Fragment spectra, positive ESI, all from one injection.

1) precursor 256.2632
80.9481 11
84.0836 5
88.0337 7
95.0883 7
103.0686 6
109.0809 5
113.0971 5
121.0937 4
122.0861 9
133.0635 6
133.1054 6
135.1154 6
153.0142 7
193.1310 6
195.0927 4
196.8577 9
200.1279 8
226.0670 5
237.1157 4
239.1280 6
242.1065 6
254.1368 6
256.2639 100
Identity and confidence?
The ion is C16H34NO+. A better scan would help confirm this. Retention time: 462 s.

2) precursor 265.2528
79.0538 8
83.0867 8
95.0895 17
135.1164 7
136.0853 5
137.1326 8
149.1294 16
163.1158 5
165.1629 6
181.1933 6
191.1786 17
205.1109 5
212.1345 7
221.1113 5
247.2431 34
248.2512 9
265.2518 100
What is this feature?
Likely formula C18H32O ([M+H]+, ion C18H33O+). Confidence 0.80. Retention time: 459 s.
Peaks: 265.2518 precursor; 247.2431 C18H31+ (loss of H2O); 191.1786 C14H23+ (loss of C4H10O); 165.1629 C12H21+; 137.1326 C10H17+; 135.1164 C10H15+; 83.0867 C6H11+; 79.0538 C6H7+

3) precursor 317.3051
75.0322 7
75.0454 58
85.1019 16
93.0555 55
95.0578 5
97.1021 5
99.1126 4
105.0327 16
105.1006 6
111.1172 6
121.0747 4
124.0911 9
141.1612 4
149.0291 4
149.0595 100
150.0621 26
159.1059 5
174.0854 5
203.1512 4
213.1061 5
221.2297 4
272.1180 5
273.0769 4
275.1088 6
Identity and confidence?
The ion is C19H41O3+. Retention time: 444 s.

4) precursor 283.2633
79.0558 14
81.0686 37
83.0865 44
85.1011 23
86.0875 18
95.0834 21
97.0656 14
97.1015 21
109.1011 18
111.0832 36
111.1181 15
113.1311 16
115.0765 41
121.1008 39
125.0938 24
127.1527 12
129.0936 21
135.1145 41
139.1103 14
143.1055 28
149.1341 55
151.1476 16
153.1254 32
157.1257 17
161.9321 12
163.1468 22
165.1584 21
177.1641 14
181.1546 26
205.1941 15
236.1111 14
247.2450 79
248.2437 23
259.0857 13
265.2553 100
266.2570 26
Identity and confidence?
The ion is C18H35O2+. A better scan would help confirm this. Retention time: 454 s.

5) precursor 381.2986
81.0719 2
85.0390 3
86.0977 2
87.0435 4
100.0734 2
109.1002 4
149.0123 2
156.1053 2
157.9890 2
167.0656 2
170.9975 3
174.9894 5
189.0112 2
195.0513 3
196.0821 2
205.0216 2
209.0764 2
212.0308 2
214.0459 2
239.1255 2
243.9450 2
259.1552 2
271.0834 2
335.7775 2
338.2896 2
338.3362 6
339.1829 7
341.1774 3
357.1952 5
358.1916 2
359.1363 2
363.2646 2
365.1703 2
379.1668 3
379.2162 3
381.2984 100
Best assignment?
Small ions: 87.0435 C4H7O2+, 86.0977 C5H12N+, 85.0390 C3H5N2O+. Retention time: 460 s.

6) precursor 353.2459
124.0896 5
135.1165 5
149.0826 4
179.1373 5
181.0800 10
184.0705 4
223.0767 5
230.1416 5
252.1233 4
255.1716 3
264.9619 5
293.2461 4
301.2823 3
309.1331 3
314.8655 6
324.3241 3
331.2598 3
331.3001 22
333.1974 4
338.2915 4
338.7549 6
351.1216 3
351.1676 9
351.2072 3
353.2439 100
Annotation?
Ion formula probably C22H34NaO2+. Another ion of the same compound would help confirm this. Retention time: 446 s.

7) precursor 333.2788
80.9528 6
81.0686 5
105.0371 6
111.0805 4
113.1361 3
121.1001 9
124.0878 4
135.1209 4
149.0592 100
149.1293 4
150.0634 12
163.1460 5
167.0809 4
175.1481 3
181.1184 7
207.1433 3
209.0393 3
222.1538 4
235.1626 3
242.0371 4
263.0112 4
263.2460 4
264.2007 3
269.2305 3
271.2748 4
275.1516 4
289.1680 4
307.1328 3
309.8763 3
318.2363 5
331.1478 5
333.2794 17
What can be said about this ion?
Ion formula probably C22H37O2+. Confidence 0.66. Retention time: 452 s.
Ranked candidates for C22H36O2 [M+H]+: Ganaxolone, CC(=O)C1CCC2C3CCC4CC(C)(O)CCC4(C)C3CCC12C, p=0.25; methyl 4-tetradecylbenzoate, CCCCCCCCCCCCCCc1ccc(C(=O)OC)cc1, p=0.11; not listed, p=0.64
Peaks: 333.2794 precursor; 149.0592 C9H9O2+; 121.1001 C9H13+; 111.0805 C7H11O+

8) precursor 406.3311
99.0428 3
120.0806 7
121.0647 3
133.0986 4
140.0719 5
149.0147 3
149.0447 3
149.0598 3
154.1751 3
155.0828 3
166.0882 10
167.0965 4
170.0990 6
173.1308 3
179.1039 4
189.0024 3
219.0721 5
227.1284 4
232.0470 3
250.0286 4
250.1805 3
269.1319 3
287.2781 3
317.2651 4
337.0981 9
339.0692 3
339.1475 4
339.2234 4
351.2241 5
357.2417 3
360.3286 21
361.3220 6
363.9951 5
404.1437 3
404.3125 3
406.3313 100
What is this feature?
Ion formula probably C25H44NO3+. Retention time: 455 s.

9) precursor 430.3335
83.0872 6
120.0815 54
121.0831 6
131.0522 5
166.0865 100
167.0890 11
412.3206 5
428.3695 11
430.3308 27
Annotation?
The ion is C27H44NO3+. A better scan would help confirm this. Confidence 0.96. Retention time: 458 s.
Peaks: 430.3308 precursor; 412.3206 C27H42NO2+ (loss of H2O); 166.0865 C9H12NO2+; 120.0815 C8H10N+

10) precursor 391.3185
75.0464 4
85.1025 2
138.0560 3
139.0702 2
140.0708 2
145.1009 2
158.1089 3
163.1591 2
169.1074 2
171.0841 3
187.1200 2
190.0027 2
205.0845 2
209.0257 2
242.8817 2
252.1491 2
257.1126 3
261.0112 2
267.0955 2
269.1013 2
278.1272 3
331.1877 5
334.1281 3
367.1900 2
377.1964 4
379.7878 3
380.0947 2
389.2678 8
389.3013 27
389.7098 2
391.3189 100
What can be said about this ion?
Small ions: 145.1009 C11H13+, 138.0560 C7H8NO2+, 85.1025 C6H13+. Retention time: 460 s.

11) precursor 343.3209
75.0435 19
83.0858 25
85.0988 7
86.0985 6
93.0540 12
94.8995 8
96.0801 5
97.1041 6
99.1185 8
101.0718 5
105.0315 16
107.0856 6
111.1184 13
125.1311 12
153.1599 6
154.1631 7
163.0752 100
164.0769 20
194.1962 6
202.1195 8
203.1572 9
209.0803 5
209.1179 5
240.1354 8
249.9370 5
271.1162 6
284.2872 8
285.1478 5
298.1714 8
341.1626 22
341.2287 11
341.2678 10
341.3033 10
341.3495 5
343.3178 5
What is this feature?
The ion is C21H43O3+. Retention time: 452 s.

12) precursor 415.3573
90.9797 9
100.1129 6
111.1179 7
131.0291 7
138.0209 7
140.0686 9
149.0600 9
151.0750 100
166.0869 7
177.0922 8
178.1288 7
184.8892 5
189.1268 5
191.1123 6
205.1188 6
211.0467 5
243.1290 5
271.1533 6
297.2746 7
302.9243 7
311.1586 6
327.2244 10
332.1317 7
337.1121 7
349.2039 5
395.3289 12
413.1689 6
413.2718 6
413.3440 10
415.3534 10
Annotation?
Ion formula probably C28H47O2+. Confidence 0.80. Retention time: 462 s.
Ranked candidates for C28H46O2 [M+H]+: CC(C)=CCCC(C)CCCC(C)CCCC1(C)CCc2cc(O)c(C)c(C)c2O1, p=0.11; CC(=CCCC(C)CCCC1(C)CCc2cc(O)c(C)c(C)c2O1)CCCC(C)C, p=0.10; CC(=CCCC(C)CCCC1(C)CCc2c(C)c(O)cc(C)c2O1)CCCC(C)C, p=0.09; CC(=CCCC1(C)CCc2cc(O)c(C)c(C)c2O1)CCCC(C)CCCC(C)C, p=0.09; CC(C)=CCCC(C)CCCC(C)CCCC1(C)CCc2c(C)c(O)cc(C)c2O1, p=0.08; not listed, p=0.53
Peaks: 415.3534 precursor; 189.1268 C13H17O+; 177.0922 C11H13O2+; 151.0750 C9H11O2+; 149.0600 C9H9O2+; 111.1179 C8H15+

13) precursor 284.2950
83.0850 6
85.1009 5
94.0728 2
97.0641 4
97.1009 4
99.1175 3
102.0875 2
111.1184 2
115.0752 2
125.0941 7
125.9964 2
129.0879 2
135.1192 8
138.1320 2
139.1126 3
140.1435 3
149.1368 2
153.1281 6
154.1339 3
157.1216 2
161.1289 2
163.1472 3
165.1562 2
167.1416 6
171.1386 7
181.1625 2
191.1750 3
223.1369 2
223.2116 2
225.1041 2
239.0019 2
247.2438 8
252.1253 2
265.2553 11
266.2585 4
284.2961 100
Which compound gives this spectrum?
Ion formula probably C18H38NO+. Retention time: 457 s.

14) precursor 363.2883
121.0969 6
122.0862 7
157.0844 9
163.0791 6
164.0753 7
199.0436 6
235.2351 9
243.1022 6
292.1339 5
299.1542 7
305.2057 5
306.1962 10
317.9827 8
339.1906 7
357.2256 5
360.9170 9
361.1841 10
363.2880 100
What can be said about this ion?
Ion formula probably C21H40NaO3+. Another ion of the same compound would help confirm this. Retention time: 456 s.

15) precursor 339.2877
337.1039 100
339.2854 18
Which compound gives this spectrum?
Ion formula probably C21H39O3+. A better scan would help confirm this. Some main peaks are unassigned, so the spectrum may be mixed. Retention time: 444 s.

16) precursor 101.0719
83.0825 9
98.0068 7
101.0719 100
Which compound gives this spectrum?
Ion formula probably C4H9N2O+. A better scan would help confirm this. Retention time: 452 s.

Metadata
Species: Homo sapiens
Instrument: impact
Material: feces
Clinical group: healthy
Extract: ethanol-water (9:1)
Time: day 12
Method: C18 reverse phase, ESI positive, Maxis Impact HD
Project: Malawi Legume Study
Tags: Stool, metabolomics
